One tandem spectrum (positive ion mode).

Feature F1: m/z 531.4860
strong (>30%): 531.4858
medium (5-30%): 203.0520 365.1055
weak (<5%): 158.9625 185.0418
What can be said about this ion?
Ion formula C32H64N2NaO2+; adduct and structure open. This ion alone may not settle the call. It comes off at 672 s.

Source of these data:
Source given for the study: food metagenome
Mass spectrometer: maXis
Setting: solid material, frozen
Material: Fruit_chocolate_covered
Food category: food_source_complex
Extract: ethanol-water (19:1)
Method: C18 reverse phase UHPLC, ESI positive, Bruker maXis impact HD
Title: GFOP - Food - Beverage - Data set 1
